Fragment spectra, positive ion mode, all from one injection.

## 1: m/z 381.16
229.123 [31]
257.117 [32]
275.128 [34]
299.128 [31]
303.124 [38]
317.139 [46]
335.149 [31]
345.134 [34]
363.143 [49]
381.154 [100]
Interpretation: Reads as calcium adduct ion (CaC15H32NO5Cl+). Observed at 337 s.

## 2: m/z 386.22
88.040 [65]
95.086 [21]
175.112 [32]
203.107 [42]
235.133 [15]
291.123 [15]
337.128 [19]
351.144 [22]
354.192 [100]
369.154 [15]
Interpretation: Small ions: 95.086 C7H11+, 88.040 C3H6NO2+. Observed at 373 s.

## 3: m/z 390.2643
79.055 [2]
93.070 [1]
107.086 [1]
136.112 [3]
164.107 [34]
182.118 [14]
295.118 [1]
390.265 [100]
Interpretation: Small ions: 164.107 C10H14NO+, 136.112 C9H14N+, 79.055 C6H7+. Observed at 409 s.

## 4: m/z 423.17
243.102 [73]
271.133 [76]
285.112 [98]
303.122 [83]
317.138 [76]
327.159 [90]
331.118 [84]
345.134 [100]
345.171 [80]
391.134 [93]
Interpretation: Reads as calcium adduct ion (CaC17H34NO6Cl+). Observed at 418 s.

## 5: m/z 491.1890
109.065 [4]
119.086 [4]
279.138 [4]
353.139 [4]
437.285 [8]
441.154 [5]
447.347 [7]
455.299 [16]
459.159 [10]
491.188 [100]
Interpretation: Small ions: 119.086 C9H11+, 109.065 C7H9O+. Observed at 465 s.

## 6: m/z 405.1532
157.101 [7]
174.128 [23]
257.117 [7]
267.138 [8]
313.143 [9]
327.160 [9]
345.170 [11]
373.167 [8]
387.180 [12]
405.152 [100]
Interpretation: Reads as calcium adduct ion (CaC15H29N2O8+). Observed at 467 s.

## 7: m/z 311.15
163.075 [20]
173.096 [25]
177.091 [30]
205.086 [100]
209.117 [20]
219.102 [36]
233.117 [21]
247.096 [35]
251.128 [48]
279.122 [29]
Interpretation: Unassigned. Observed at 468 s.

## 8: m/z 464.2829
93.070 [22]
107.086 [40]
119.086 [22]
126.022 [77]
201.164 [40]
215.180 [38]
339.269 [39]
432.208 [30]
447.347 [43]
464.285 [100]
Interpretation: Small ions: 119.086 C9H11+, 107.086 C8H11+, 93.070 C7H9+. Observed at 470 s.

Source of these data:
Source given for the study: environmental samples
Instrument: Q Exactive
Run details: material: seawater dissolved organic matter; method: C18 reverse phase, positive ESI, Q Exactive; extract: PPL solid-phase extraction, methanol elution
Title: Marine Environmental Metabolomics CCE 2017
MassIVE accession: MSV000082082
